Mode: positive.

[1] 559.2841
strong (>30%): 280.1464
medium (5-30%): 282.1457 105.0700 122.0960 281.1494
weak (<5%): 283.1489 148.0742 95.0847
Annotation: The ion at 280.1464 would be the monomer if this is a proton-bound dimer. By mass alone: 122.0960 C8H12N+, 105.0700 C8H9+. It comes off at 248 s.

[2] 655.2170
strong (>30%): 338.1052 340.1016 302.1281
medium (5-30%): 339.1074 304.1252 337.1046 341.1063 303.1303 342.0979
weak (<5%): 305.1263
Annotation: Candidate ion formulas, none certain: C23H40N2NaO18+ (score 0.22, explains 100%); C25H39N2O18+ (score 0.10, explains 100%). It comes off at 271 s.

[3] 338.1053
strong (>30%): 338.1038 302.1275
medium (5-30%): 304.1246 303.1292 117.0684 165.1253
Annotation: C16H23Cl2NNaO+; most likely C16H23Cl2NO as [M+Na]+. No structure assigned. Another ion of the same compound would help confirm this. Estimated probability 0.89. It comes off at 269 s.
Peaks:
  338.1038 = precursor
  302.1275 = C16H22ClNNaO+ (loss of HCl)
  165.1253 = C9H18NaO+

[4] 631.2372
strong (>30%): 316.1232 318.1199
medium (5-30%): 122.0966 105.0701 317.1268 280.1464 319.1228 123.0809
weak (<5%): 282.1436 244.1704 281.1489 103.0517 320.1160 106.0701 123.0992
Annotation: The ion at 316.1232 would be the monomer if this is a proton-bound dimer. By mass alone: 123.0809 C8H11O+, 122.0966 C8H12N+, 105.0701 C8H9+. It comes off at 272 s.

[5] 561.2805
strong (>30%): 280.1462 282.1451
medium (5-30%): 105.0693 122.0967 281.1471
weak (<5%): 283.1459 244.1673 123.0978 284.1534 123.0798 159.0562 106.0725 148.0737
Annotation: By mass alone: 122.0967 C8H12N+, 105.0693 C8H9+. It comes off at 250 s.

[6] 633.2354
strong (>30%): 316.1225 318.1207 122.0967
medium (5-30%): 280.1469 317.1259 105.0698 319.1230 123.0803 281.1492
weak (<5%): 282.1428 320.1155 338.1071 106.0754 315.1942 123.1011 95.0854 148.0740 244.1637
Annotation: By mass alone: 122.0967 C8H12N+, 105.0698 C8H9+. It comes off at 271 s.

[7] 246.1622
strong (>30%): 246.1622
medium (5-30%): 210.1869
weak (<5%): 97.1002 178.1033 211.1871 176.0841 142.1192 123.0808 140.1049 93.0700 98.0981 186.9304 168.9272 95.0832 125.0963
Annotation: By mass alone: 123.0808 C8H11O+, 97.1002 C7H13+. It comes off at 246 s.

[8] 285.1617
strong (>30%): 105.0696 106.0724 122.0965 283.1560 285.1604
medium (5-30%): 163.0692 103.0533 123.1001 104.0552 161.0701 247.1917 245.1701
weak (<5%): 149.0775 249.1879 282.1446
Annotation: By mass alone: 122.0965 C8H12N+, 105.0696 C8H9+. It comes off at 247 s.

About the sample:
Species: Cyanobacteria
Acquired on: maXis
Study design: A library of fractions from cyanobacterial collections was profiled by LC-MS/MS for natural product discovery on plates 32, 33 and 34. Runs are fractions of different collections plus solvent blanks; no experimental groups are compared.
Study: Cyanobacteria Plate 32 33 34
Repository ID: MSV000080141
